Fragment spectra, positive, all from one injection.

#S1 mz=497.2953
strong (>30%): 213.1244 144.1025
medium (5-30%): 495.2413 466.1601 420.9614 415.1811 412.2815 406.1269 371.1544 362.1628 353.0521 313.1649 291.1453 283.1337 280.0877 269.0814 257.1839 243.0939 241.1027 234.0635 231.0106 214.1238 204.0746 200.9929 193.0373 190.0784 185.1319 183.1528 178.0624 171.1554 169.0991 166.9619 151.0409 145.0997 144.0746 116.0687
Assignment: Ion C24H41N4O7+, likely [M+H]+ of C24H40N4O7; structure open. Class: Polypeptides. A better scan would help confirm this. RT 179 s.
Annotated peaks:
  144.1025 C7H14NO2+
  185.1319 C14H17+
  213.1244 C10H17N2O3+
  214.1238 C14H16NO+
  243.0939 C5H15N4O7+
  313.1649 C16H25O6+
  412.2815 C21H38N3O5+

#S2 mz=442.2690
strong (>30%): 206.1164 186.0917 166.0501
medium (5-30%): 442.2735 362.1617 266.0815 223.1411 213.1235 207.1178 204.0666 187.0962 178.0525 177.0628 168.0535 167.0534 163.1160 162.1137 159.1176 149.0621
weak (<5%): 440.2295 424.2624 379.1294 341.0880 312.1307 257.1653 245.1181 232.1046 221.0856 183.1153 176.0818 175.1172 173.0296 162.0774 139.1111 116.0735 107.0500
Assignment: Low-mass fragments fit 162.1137 C7H16NO3+, 159.1176 C12H15+. No formula scored well. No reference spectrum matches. RT 179 s.

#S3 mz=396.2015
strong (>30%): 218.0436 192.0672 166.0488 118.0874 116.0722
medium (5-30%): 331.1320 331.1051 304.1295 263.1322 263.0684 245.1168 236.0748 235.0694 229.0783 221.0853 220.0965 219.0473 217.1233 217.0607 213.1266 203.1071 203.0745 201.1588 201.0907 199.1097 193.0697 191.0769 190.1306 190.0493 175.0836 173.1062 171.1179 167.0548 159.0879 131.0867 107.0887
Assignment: Ion formula probably C20H30NO7+. RT 180 s.

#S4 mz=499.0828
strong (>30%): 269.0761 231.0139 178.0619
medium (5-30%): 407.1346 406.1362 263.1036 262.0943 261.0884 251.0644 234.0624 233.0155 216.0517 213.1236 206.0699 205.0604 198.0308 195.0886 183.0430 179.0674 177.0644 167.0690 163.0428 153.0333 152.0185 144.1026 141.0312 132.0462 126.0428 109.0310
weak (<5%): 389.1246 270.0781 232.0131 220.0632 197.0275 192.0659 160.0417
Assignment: Reads as calcium adduct ion (CaC16H24N2O12Na+). RT 181 s.

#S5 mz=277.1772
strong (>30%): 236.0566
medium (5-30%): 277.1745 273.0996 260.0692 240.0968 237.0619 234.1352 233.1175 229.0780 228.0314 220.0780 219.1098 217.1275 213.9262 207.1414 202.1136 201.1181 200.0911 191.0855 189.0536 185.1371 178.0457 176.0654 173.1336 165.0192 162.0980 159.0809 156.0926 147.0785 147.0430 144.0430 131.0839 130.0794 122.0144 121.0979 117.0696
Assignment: No formula scored well. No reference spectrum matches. RT 183 s.

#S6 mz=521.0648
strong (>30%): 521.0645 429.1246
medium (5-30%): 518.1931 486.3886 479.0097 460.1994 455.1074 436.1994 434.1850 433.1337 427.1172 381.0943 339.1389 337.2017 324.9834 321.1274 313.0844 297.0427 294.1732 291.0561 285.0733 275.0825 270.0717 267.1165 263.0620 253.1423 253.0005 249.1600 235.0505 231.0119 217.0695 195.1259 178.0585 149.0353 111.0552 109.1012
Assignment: Low-mass fragments fit 111.0552 C5H7N2O+, 109.1012 C8H13+. No formula scored well. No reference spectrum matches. RT 184 s.

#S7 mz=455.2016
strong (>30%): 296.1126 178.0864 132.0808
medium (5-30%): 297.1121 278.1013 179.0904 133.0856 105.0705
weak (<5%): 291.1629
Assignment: Low-mass fragments fit 132.0808 C9H10N+, 105.0705 C8H9+. No formula scored well. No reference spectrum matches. RT 186 s.

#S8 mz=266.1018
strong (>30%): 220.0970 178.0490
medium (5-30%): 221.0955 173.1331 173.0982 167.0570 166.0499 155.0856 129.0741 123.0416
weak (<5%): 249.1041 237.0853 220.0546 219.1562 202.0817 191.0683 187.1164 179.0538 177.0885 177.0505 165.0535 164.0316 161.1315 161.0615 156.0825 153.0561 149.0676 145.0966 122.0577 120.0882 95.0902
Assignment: Ion formula C13H16NO5+; adduct and structure open. A better scan would help confirm this. RT 187 s.
Annotated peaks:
  155.0856 C12H11+
  166.0499 C8H8NO3+
  220.0970 C12H14NO3+

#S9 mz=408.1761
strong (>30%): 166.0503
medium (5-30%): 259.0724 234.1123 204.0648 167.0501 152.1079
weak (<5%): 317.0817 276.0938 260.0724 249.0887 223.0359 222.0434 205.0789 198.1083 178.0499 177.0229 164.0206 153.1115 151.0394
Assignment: Ion formula probably C19H26N3O7+. RT 188 s.
Annotated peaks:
  152.1079 C9H14NO+
  166.0503 C8H8NO3+
  167.0501 C12H7O+
  178.0499 C9H8NO3+
  204.0648 C11H10NO3+
  234.1123 C13H16NO3+
  249.0887 C12H13N2O4+
  259.0724 C13H11N2O4+

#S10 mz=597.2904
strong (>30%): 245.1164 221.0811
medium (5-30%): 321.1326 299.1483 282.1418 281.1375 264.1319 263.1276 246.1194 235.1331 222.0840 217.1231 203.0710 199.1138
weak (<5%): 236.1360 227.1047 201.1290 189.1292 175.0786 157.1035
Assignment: Ion formula probably C30H45O12+. RT 191 s.
Annotated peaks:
  203.0710 C12H11O3+
  217.1231 C14H17O2+
  221.0811 C12H13O4+
  235.1331 C14H19O3+
  245.1164 C15H17O3+
  263.1276 C15H19O4+
  281.1375 C15H21O5+
  299.1483 C15H23O6+
  321.1326 C17H21O6+
Ranked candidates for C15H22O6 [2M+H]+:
  Hydroheptilidic-acid, CC(C)C1CCC2(O)COC(=O)C2C1C=C(CO)C(=O)O 30%
  CC(C)C1CCC(O)(CO)C2C(=O)OCC(C(=O)O)=CC12 7%
  C=C(C(=O)O)C(O)C1C(C(C)C)CCC2(O)COC(=O)C12 3%
  other 60%

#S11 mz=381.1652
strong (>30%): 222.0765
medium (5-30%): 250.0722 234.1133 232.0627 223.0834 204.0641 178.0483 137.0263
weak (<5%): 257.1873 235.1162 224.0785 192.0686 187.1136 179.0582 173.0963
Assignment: Ion C18H25N2O7+, likely [M+H]+ of C18H24N2O7; structure open. Class: Carboxylic acids and derivatives. RT 194 s.
Annotated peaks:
  222.0765 C11H12NO4+
  234.1133 C13H16NO3+
  250.0722 C12H12NO5+

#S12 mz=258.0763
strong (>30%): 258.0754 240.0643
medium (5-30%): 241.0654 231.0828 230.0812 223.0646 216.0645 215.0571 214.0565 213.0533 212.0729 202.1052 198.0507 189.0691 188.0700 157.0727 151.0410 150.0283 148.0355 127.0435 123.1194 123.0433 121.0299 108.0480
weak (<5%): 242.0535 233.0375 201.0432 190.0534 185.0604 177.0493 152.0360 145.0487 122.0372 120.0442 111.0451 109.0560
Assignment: Ion formula probably C14H12NO4+. A better scan would help confirm this. RT 195 s.

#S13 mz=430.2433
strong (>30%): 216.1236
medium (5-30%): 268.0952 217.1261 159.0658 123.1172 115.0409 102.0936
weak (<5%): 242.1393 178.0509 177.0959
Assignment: Likely COC(=O)CCC(=O)OCCN1C(C)(C)CC(OC(=O)CCC(=O)OC)CC1(C)C (C21H35NO8, [M+H]+). Class: Carboxylic acids and derivatives. RT 196 s.
Annotated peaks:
  115.0409 C8H5N+•
  123.1172 C9H15+
  159.0658 C7H11O4+ (*CCOC(=O)CCC(=O)OC)
  216.1236 C10H18NO4+
  242.1393 C12H20NO4+
Ranked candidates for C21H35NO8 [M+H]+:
  COC(=O)CCC(=O)OCCN1C(C)(C)CC(OC(=O)CCC(=O)OC)CC1(C)C 76%
  other 24%

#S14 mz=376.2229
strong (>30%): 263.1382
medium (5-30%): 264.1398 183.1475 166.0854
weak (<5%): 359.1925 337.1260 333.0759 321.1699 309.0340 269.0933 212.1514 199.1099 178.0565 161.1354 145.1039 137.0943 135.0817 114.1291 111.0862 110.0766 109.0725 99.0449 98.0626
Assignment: Ion formula probably C20H30N3O4+. RT 196 s.
Annotated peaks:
  263.1382 C14H19N2O3+
Ranked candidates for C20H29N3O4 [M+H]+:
  Leu-Pro-Phe, CC(C)CC(N)C(=O)N1CCCC1C(=O)NC(Cc1ccccc1)C(=O)O 20%
  Ile-Pro-Phe, CCC(C)C(N)C(=O)N1CCCC1C(=O)NC(Cc1ccccc1)C(=O)O 17%
  CC(C)CC(N)C(=O)N1CCC(C(=O)NC(C(=O)O)c2ccccc2)CC1 6%
  other 57%

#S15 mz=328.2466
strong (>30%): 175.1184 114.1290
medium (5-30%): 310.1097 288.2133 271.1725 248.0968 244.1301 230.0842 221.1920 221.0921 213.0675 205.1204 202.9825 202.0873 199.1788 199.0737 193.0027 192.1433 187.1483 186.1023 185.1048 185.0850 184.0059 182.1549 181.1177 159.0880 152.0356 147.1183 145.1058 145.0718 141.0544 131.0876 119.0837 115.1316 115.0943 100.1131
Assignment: Ion formula probably C18H34NO4+. A better scan would help confirm this. RT 198 s.

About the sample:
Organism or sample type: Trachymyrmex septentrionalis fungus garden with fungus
Instrument: maXis
Sample: method: C18 reverse phase, ESI positive, maXis Q-TOF; material: fungus garden; extract: dichloromethane-methanol 2:1; strain: JKS1884
Study: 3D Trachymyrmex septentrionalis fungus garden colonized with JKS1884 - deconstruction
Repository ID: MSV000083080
